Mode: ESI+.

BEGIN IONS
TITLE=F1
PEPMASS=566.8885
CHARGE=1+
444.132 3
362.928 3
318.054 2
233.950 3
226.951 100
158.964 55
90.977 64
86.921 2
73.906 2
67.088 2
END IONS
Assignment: Reads as inorganic or metal-containing ion. Confidence 0.80. RT = 8.1 min

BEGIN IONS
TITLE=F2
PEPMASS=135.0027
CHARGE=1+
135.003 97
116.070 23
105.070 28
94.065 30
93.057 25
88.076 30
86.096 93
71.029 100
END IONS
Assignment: Reads as inorganic or metal-containing ion. This scan alone may not settle the call. Confidence 0.78. RT = 8.2 min

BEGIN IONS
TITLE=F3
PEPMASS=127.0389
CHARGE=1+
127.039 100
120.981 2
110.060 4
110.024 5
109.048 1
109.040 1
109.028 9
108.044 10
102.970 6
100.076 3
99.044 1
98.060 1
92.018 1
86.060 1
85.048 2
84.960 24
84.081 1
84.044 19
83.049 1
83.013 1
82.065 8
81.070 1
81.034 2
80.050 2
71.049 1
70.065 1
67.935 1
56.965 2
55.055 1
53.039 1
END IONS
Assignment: Ion formula C6H7O3+; adduct and structure open. RT = 8.0 min

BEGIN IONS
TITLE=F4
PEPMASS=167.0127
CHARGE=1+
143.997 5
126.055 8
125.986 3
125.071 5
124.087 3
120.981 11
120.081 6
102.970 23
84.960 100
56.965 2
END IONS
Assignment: Probably not a sample metabolite as such: calcium adduct ion, CaC5H7N2O2+. Confidence 0.65. RT = 8.2 min

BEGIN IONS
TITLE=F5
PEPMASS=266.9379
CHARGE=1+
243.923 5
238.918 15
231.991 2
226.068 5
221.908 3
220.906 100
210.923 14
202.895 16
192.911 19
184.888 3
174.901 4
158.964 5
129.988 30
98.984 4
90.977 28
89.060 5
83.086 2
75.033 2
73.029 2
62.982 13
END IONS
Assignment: Reads as inorganic or metal-containing ion. Confidence 0.80. RT = 8.1 min

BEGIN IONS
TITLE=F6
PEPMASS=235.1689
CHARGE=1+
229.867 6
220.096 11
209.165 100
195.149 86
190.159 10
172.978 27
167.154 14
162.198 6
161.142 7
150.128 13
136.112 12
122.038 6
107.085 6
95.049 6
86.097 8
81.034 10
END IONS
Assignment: By mass alone: 167.154 C10H19N2+, 107.085 C8H11+, 95.049 C6H7O+, 86.097 C5H12N+, 81.034 C5H5O+. No formula scored well. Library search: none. RT = 8.0 min

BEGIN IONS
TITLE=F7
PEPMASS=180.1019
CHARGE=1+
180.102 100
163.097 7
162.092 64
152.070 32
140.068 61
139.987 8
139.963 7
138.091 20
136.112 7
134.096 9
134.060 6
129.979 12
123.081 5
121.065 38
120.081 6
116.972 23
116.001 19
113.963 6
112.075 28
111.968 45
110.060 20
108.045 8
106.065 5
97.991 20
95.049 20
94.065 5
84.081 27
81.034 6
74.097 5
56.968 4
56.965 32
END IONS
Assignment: C10H14NO2+; most likely C10H13NO2 as [M+H]+. No structure assigned. Confidence 0.78. RT = 8.1 min.
Annotated peaks: 180.102 C10H14NO2+ precursor; 162.092 C10H12NO+ (loss of H2O); 152.070 C8H10NO2+ (loss of C2H4); 138.091 C8H12NO+ (loss of C2H2O); 136.112 C9H14N+ (loss of CO2); 134.096 C9H12N+ (loss of CH2O2); 134.060 C8H8NO+ (loss of C2H6O); 123.081 C8H11O+ (loss of C2H3NO); 121.065 C8H9O+ (loss of C2H5NO); 120.081 C8H10N+ (loss of C2H4O2); 112.075 C6H10NO+ (loss of C4H4O); 110.060 C6H8NO+ (loss of C4H6O); 108.045 C6H6NO+ (loss of C4H8O); 106.065 C7H8N+ (loss of C3H6O2); 95.049 C6H7O+ (loss of C4H7NO); 94.065 C6H8N+ (loss of C4H6O2); 84.081 C5H10N+ (loss of C5H4O2); 81.034 C5H5O+ (loss of C5H9NO)

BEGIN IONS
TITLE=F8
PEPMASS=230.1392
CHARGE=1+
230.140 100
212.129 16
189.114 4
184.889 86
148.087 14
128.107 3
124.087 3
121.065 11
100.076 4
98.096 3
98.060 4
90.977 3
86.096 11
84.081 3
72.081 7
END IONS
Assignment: Tentative composition C11H20NO4+. The call may need more than this one scan. RT = 8.2 min

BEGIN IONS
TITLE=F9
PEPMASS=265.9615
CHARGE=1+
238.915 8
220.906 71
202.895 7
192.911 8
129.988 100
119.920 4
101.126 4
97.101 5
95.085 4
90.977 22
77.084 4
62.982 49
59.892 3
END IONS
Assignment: Reads as inorganic or metal-containing ion. Confidence 0.80. RT = 8.1 min

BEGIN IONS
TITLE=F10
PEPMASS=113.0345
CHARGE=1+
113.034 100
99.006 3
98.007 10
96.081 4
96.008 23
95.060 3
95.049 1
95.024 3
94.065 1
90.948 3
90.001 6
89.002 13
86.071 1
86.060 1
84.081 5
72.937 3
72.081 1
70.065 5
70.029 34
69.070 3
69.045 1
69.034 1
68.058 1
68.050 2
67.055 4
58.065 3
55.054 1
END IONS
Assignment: [M+H]+ of C4H4N2O2; best candidate, uncertain: Uracil, O=c1cc[nH]c(=O)[nH]1. Confidence 0.58. RT = 8.1 min.
Structure candidates for C4H4N2O2 [M+H]+, most likely first: Uracil, O=c1cc[nH]c(=O)[nH]1, p=58%; other, p=42%
Annotated peaks: 113.034 C4H5N2O2+ precursor; 96.008 C4H2NO2+ (loss of NH3); 95.024 C4H3N2O+ (loss of H2O); 70.029 C3H4NO+ (loss of HNCO); 69.045 C3H5N2+ (loss of CO2)

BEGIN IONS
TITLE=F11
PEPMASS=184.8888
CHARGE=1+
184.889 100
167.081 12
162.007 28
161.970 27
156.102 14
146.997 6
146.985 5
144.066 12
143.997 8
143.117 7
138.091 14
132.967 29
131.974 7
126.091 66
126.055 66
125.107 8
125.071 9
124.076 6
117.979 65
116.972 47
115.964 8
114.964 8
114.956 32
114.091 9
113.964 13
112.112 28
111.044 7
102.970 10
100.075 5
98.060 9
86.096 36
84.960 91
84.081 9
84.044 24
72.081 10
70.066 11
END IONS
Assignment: No formula scored well. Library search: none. RT = 8.0 min

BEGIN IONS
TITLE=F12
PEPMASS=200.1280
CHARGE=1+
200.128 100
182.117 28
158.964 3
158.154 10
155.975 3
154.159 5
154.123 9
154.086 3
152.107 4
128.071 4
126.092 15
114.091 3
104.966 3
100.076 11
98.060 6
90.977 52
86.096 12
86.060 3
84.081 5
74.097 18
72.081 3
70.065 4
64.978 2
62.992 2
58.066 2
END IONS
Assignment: Tentative composition C10H18NO3+. Confidence 0.81. RT = 8.1 min.
Annotated peaks: 200.128 C10H18NO3+ precursor; 182.117 C10H16NO2+ (loss of H2O); 154.123 C9H16NO+ (loss of CH2O2); 154.086 C8H12NO2+ (loss of C2H6O); 152.107 C9H14NO+ (loss of CH4O2); 128.071 C6H10NO2+ (loss of C4H8O); 126.092 C7H12NO+ (loss of C3H6O2); 114.091 C6H12NO+ (loss of C4H6O2); 100.076 C5H10NO+ (loss of C5H8O2); 98.060 C5H8NO+ (loss of C5H10O2); 86.096 C5H12N+ (loss of C5H6O3); 86.060 C4H8NO+ (loss of C6H10O2); 84.081 C5H10N+ (loss of C5H8O3); 74.097 C4H12N+ (loss of C6H6O3); 72.081 C4H10N+ (loss of C6H8O3); 70.065 C4H8N+ (loss of C6H10O3)

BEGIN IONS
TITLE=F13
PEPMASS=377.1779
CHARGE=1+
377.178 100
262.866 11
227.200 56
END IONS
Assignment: Tentative composition C15H30NaO9+. This ion alone may not settle the call. Confidence 0.83. RT = 8.1 min

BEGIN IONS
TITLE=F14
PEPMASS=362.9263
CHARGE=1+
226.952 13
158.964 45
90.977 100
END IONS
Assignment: Probably not a sample metabolite as such: salt cluster ion, C5H5O10Na6+. Confidence 0.94. RT = 8.1 min

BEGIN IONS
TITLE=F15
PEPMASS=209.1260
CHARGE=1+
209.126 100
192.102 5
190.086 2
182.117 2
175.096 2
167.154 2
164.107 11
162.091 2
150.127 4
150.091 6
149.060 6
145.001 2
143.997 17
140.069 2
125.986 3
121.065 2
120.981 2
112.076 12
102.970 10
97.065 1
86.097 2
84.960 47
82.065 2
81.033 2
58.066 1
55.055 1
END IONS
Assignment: Ion formula C9H18N2NaO2+; adduct and structure open. This ion alone may not settle the call. RT = 8.1 min

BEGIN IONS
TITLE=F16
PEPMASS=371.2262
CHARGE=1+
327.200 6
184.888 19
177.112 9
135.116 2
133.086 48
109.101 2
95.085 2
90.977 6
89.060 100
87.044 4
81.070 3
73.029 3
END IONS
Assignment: Likely Octaethylene glycol, OCCOCCOCCOCCOCCOCCOCCOCCO (C16H34O9, [M+H]+). Confidence 0.89. RT = 8.1 min.
Structure candidates for C16H34O9 [M+H]+, most likely first: Octaethylene glycol, OCCOCCOCCOCCOCCOCCOCCOCCO, p=89%; other, p=11%
Annotated peaks: 327.200 C14H31O8+ (loss of C2H4O); 177.112 C8H17O4+ (loss of C8H18O5); 133.086 C6H13O3+; 89.060 C4H9O2+

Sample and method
Mass spectrometer: Q Exactive
Run details: blank or medium control
Study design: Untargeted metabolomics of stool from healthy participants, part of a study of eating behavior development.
Run details: method: C18 RP-UHPLC, Q Exactive, positive mode
Title: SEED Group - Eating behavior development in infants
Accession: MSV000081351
